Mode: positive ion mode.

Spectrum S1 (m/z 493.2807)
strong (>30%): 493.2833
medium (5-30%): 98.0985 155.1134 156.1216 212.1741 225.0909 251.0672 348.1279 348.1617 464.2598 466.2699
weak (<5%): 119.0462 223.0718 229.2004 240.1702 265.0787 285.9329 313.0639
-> Ion formula C28H37N4O4+; adduct and structure open. A better scan would help confirm this. tR 147 s.

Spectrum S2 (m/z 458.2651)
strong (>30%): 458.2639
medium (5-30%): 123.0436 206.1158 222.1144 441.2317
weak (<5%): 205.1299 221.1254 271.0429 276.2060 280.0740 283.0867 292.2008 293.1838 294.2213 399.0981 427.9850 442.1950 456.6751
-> Likely formula C25H35N3O5 ([M+H]+, ion C25H36N3O5+). A better scan would help confirm this. (p = 0.92). tR 146 s.
Peak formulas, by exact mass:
458.2639: precursor
294.2213: C21H28N+
292.2008: C16H26N3O2+
276.2060: C16H26N3O+
222.1144: C15H14N2+•
123.0436: C7H7O2+
Ranked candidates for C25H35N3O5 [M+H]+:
14% O=C(CCc1ccc(O)c(O)c1)NCCCCNCCCNC(=O)CCc1cccc(O)c1 (in silico)
3% O=C(CCc1ccc(O)c(O)c1)NCCCCNCCCNC(=O)CCc1ccc(O)cc1 (in silico)
83% something else

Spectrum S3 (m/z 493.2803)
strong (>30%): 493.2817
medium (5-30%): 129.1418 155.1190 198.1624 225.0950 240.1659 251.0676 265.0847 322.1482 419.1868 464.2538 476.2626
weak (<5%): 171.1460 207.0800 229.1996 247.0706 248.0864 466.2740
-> Ion formula C28H37N4O4+; adduct and structure open. A better scan would help confirm this. tR 149 s.

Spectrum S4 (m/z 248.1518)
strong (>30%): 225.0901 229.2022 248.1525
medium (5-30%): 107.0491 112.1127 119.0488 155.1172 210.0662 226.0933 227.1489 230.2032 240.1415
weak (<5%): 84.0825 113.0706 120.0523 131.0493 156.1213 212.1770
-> Small ions: 113.0706 C5H9N2O+, 112.1127 C7H14N+. tR 141 s.

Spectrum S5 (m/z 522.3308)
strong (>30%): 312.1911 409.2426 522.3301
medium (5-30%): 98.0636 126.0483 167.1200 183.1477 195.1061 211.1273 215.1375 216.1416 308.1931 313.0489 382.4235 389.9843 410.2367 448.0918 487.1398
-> Likely formula C26H43N5O6 ([M+H]+, ion C26H44N5O6+). A better scan would help confirm this. (p = 0.89). tR 148 s.
Peak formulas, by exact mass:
522.3301: precursor
409.2426: C20H33N4O5+
312.1911: C15H26N3O4+
308.1931: C11H26N5O5+
Ranked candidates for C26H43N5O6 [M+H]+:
7% CCC(C)C(N)C(=O)N1CCCC1C(=O)N1CCCC1C(=O)N1CCCC1C(=O)NC(C(=O)O)C(C)C (in silico)
6% CC(C)CC(N)C(=O)N1CCCC1C(=O)N1CCCC1C(=O)N1CCCC1C(=O)NC(C(=O)O)C(C)C (in silico)
87% something else

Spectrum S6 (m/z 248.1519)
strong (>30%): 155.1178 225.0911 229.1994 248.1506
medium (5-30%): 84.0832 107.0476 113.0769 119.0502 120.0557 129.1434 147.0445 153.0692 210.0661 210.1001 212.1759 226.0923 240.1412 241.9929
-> Mass differences fit HCl to 212.1759. Small ions: 155.1178 C8H15N2O+, 120.0557 C6H6N3+. tR 138 s.

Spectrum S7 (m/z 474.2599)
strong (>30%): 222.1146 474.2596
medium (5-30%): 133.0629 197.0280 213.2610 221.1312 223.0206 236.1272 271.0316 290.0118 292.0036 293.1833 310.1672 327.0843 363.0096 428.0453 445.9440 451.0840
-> Ion formula probably C25H36N3O6+. tR 135 s.

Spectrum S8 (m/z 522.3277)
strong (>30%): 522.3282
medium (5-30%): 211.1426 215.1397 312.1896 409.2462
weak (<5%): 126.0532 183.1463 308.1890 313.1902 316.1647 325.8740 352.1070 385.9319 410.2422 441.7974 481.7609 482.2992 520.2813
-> Likely formula C26H43N5O6 ([M+H]+, ion C26H44N5O6+). A better scan would help confirm this. (p = 0.93). tR 149 s.
Peak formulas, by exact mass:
522.3282: precursor
482.2992: C23H40N5O6+ loss of C3H4
410.2422: C24H32N3O3+
316.1647: C17H22N3O3+
215.1397: C10H19N2O3+
211.1426: C9H17N5O+•
126.0532: C4H6N4O+•
Ranked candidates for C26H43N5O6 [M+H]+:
8% CCC(C)C(N)C(=O)N1CCCC1C(=O)N1CCCC1C(=O)N1CCCC1C(=O)NC(C(=O)O)C(C)C (in silico)
7% CC(C)CC(N)C(=O)N1CCCC1C(=O)N1CCCC1C(=O)N1CCCC1C(=O)NC(C(=O)O)C(C)C (in silico)
85% something else

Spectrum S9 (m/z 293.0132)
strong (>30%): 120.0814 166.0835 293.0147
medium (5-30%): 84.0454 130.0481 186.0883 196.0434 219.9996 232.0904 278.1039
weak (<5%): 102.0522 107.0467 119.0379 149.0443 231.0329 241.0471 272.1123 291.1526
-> [M+Na]+ of C9H10N4O2S2; probably sulfamethizole, Cc1nnc(NS(=O)(=O)c2ccc(N)cc2)s1 or a near isomer. A better scan would help confirm this. (p = 0.76). tR 135 s.
Peak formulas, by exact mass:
293.0147: precursor
219.9996: C9H6N3S2+ loss of H4NNaO2
120.0814: C8H10N+
Ranked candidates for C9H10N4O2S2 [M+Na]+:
24% sulfamethizole, Cc1nnc(NS(=O)(=O)c2ccc(N)cc2)s1
76% something else

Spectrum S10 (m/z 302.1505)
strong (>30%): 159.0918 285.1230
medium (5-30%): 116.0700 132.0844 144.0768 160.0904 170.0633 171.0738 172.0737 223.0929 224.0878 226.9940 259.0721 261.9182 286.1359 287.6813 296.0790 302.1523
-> [M+H]+ of C16H19N3O3; probably trp-pro, NC(Cc1c[nH]c2ccccc12)C(=O)N1CCCC1C(=O)O or a near isomer. (p = 0.73). tR 142 s.
Peak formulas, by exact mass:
302.1523: precursor
285.1230: C16H17N2O3+ loss of NH3
159.0918: C10H11N2+
144.0768: C5H10N3O2+
116.0700: C5H10NO2+
Ranked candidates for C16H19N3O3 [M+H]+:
73% trp-pro, NC(Cc1c[nH]c2ccccc12)C(=O)N1CCCC1C(=O)O
7% NC(Cc1cc2ccccc2[nH]1)C(=O)N1CCCC1C(=O)O
20% something else

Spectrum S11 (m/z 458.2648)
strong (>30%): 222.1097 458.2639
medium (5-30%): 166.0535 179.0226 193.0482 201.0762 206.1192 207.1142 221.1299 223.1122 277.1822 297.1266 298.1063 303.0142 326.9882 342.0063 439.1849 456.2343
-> Ion formula C25H36N3O5+; adduct and structure open. A better scan would help confirm this. tR 143 s.

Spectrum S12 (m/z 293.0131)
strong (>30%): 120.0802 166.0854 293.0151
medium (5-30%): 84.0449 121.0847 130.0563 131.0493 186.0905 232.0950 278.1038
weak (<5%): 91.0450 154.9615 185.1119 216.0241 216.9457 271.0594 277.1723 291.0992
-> [M+Na]+ of C9H10N4O2S2; probably sulfamethizole, Cc1nnc(NS(=O)(=O)c2ccc(N)cc2)s1 or a near isomer. A better scan would help confirm this. (p = 0.75). tR 134 s.
Peak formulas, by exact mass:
293.0151: precursor
166.0854: C7H10N4O+•
120.0802: C8H10N+
84.0449: C4H6NO+
Ranked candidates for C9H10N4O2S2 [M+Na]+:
24% sulfamethizole, Cc1nnc(NS(=O)(=O)c2ccc(N)cc2)s1
76% something else

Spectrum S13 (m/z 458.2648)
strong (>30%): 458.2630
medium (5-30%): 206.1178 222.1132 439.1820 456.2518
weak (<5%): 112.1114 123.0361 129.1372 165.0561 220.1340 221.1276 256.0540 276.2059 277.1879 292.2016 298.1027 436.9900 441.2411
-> Ion formula probably C25H36N3O5+. (p = 0.84). tR 143 s.
Peak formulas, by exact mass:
458.2630: precursor
292.2016: C16H26N3O2+
276.2059: C16H26N3O+
222.1132: C12H16NO3+
221.1276: C12H17N2O2+
220.1340: C13H18NO2+
206.1178: C12H16NO2+
112.1114: C7H14N+

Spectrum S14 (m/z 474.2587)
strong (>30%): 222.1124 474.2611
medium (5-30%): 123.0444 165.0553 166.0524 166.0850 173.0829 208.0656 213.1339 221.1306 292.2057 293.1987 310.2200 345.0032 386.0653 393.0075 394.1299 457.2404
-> Likely formula C25H35N3O6 ([M+H]+, ion C25H36N3O6+). A better scan would help confirm this. (p = 0.75). tR 134 s.
Peak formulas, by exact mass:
474.2611: precursor
293.1987: C17H27NO3+•
292.2057: C21H26N+
222.1124: C12H16NO3+
173.0829: C11H11NO+•
166.0524: C11H6N2+•
165.0553: C9H9O3+
123.0444: C7H7O2+
Ranked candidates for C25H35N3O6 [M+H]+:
30% Di-dihydrocaffeoyl spermidine, O=C(CCc1ccc(O)c(O)c1)NCCCCNCCCNC(=O)CCc1ccc(O)c(O)c1
10% NCCCCN(CCCNC(=O)CCc1ccc(O)c(O)c1)C(=O)CCc1ccc(O)c(O)c1
7% NCCCN(CCCCNC(=O)CCc1ccc(O)c(O)c1)C(=O)CCc1ccc(O)c(O)c1
53% something else

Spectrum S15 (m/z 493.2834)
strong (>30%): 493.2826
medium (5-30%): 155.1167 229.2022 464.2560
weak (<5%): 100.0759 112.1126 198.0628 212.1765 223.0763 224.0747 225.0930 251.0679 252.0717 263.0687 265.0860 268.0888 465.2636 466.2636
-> Likely formula C28H36N4O4 ([M+H]+, ion C28H37N4O4+). A better scan would help confirm this. (p = 0.70). tR 148 s.
Peak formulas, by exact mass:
493.2826: precursor
465.2636: C27H35N3O4+•
464.2560: C27H34N3O4+ loss of CH3N
268.0888: C20H12O+•
265.0860: C17H13O3+
263.0687: C15H9N3O2+•
251.0679: C14H9N3O2+•
229.2022: C11H25N4O+
223.0763: C15H11O2+
212.1765: C11H22N3O+
198.0628: C8H10N2O4+•
112.1126: C7H14N+
100.0759: C5H10NO+
Ranked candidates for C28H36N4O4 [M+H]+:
26% O=C1C2c3cc(ccc3OC2c2ccc(O)cc2)C2CC(O)=NCCCN1CCCCNCCCN2
8% O=C1CC2NCCCNCCCCN(CCCN1)C(=O)C1c3c(cccc32)OC1c1ccc(O)cc1
4% O=C1CC2NCCCNCCCCN(CCCN1)C(=O)C=Cc1ccc(O)c(c1)Oc1ccc2cc1
62% something else

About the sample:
Organism or sample type: Homo sapiens
MS platform: impact
Material: feces
Time: day 24
Method: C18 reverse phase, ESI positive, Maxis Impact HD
Extract: ethanol-water (9:1)
Clinical group: healthy
Study: Malawi Legume Study
Keywords: Stool, metabolomics
